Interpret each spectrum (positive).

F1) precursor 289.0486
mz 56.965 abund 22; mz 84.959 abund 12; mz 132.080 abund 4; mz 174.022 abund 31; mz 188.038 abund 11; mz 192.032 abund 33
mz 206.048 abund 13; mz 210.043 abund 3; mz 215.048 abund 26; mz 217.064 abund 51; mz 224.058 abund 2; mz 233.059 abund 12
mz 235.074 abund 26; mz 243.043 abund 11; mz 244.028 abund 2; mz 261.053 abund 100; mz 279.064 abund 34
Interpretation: Mass differences fit CO to 261.053, CH2O2 to 243.043, C2H2O3 to 215.048. Retention time: 393 s.

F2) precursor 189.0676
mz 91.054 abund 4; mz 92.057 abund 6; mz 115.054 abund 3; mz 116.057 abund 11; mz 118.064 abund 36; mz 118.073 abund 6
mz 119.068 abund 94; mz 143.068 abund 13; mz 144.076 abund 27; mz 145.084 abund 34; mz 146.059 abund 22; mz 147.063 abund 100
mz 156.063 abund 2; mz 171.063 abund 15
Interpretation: No confident match or formula. Retention time: 393 s.

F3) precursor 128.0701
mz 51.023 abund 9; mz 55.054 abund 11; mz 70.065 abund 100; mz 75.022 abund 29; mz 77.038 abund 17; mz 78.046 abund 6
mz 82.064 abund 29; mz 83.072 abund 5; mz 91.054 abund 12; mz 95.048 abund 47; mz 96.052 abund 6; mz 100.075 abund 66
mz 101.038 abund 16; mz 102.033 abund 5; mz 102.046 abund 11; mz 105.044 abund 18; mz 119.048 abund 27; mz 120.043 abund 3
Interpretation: Mass differences fit CO to 100.075, CH2O2 to 82.064. Ranked ion formulas (unconfirmed): C6H10NO2+ (score 0.87, explains 67%). If right, neutral C6H9NO2, [M+H]+. Under C6H10NO2+: fragment formulas: 100.075 C5H10NO+, 82.064 C5H8N+, 70.065 C4H8N+, 55.054 C4H7+, 51.023 C4H3+. Retention time: 394 s.

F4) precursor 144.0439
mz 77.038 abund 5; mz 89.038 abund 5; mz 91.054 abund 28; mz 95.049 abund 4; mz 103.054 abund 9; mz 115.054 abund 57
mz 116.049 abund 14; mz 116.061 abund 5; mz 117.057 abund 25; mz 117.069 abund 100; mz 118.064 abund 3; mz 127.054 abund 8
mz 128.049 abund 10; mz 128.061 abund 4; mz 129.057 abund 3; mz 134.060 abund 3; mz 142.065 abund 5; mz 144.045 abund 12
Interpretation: Composition C9H6NO+; not identified further. This ion alone may not settle the call. Retention time: 393 s.

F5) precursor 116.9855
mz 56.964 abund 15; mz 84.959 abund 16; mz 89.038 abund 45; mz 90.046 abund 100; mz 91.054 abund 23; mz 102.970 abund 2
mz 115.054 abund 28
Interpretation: Likely inorganic or metal-containing ion. This scan alone may not settle the call. (p = 0.78). Retention time: 394 s.

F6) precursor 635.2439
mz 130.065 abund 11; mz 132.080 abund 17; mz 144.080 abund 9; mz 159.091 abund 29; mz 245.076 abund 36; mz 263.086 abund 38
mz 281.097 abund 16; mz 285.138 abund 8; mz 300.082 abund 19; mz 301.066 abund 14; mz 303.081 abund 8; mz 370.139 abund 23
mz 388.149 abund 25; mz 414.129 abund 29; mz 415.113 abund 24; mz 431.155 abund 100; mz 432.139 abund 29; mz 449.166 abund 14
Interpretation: Small ions: 159.091 C10H11N2+, 144.080 C10H10N+, 132.080 C9H10N+, 130.065 C9H8N+. Retention time: 394 s.

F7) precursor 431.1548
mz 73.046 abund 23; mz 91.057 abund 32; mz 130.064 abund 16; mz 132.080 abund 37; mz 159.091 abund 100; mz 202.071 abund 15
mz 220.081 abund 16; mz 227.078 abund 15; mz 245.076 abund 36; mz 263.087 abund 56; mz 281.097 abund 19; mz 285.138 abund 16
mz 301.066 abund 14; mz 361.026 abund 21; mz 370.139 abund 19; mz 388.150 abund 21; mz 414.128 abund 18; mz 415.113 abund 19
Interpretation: Small ions: 159.091 C10H11N2+, 132.080 C9H10N+, 130.064 C9H8N+. Ranked ion formulas (unconfirmed): C21H27N4O2S2+ (score 0.23, explains 73%). Retention time: 394 s.

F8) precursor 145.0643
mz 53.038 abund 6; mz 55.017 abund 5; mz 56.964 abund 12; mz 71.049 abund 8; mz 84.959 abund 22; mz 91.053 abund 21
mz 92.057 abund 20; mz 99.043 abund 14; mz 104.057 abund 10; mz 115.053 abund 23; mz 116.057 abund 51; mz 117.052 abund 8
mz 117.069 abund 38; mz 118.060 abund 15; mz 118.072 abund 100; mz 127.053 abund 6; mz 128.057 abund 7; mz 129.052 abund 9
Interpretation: Composition C10H9O+; not identified further. Retention time: 395 s.

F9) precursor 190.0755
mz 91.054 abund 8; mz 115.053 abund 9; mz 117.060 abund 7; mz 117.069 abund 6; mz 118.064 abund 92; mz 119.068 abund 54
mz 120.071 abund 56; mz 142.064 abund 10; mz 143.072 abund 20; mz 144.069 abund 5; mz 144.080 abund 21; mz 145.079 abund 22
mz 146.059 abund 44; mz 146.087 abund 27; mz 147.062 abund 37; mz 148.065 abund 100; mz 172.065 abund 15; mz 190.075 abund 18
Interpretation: Mass differences fit H2O to 172.065, C2H2O to 148.065. Small ions: 115.053 C9H7+. Retention time: 395 s.

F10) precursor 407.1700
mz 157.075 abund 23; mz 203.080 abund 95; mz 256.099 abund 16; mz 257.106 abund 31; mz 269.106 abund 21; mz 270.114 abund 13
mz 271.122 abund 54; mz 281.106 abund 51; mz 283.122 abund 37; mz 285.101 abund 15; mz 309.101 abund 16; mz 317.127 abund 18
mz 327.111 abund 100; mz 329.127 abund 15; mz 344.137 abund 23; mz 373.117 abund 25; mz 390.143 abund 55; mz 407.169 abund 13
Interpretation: C22H23N4O4+; most likely C22H22N4O4 as [M+H]+. No structure assigned. (p = 0.80). Retention time: 394 s.
Ranked candidates for C22H22N4O4 [M+H]+: NC(Cc1c(-c2[nH]c3ccccc3c2CC(N)C(=O)O)[nH]c2ccccc12)C(=O)O (0.48); CC(N)(C(=O)O)c1c(-n2cc(CC(N)C(=O)O)c3ccccc32)[nH]c2ccccc12 (0.08); other (0.44)
Peak formulas, by exact mass: 407.169 C22H23N4O4+ (precursor); 390.143 C22H20N3O4+ (NH3 lost); 344.137 C21H18N3O2+ (CH5NO2 lost); 329.127 C21H17N2O2+ (CH6N2O2 lost); 327.111 C21H15N2O2+ (CH8N2O2 lost); 317.127 C20H17N2O2+ (C2H6N2O2 lost); 285.101 C19H13N2O+ (C3H10N2O3 lost); 283.122 C20H15N2+ (C2H8N2O4 lost); 281.106 C20H13N2+ (C2H10N2O4 lost); 271.122 C19H15N2+ (C3H8N2O4 lost); 270.114 C19H14N2+•; 269.106 C19H13N2+ (C3H10N2O4 lost); 257.106 C18H13N2+ (C4H10N2O4 lost); 203.080 C11H11N2O2+; 157.075 C10H9N2+

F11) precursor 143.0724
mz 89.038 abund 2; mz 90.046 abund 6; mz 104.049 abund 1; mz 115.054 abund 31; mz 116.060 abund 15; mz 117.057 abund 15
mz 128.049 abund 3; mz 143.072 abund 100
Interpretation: Mass differences fit HCN to 116.060. Small ions: 128.049 C9H6N+, 115.054 C9H7+, 89.038 C7H5+. Retention time: 393 s.

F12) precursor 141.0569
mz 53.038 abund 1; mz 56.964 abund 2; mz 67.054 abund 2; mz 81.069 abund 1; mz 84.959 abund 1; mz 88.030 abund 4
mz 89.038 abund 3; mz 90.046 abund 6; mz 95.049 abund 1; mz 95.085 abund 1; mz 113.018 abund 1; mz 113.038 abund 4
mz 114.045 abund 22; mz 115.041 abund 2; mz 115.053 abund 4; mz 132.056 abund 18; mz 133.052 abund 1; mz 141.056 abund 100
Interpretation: Mass differences fit HCN to 114.045. Small ions: 113.038 C9H5+. Retention time: 395 s.

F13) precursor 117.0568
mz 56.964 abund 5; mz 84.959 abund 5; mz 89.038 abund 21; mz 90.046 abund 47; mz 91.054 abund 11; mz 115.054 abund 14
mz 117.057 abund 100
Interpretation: Mass differences fit HCN to 90.046. Small ions: 89.038 C7H5+. Retention time: 392 s.

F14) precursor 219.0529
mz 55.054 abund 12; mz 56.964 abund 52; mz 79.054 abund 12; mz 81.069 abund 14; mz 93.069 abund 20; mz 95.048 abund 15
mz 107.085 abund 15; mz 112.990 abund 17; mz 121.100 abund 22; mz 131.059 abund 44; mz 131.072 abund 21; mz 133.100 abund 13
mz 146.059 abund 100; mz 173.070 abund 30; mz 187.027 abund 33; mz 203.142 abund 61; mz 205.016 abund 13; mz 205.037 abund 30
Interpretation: Mass differences fit CH4O to 187.027. Small ions: 131.059 C8H7N2+, 95.048 C6H7O+, 81.069 C6H9+, 79.054 C6H7+, 55.054 C4H7+. Retention time: 392 s.

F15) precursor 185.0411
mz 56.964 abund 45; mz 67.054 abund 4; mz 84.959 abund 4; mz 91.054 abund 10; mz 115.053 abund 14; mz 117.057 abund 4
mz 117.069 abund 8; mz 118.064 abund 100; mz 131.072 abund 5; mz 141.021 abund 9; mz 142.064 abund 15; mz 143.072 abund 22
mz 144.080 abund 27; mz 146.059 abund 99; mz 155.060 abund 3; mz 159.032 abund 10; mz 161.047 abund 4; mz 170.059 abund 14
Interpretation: No confident match or formula. Retention time: 392 s.

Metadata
Organism: Homo sapiens
Instrument: Orbitrap Fusion Lumos
Preparation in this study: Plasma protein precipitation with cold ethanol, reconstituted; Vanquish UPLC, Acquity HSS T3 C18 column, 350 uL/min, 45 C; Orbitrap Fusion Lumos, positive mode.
Extract: cold ethanol protein precipitation
Material: plasma (NIST RM 8231 suite)
Group: suite 1 material B
Method: C18 HSS T3, positive mode
Project: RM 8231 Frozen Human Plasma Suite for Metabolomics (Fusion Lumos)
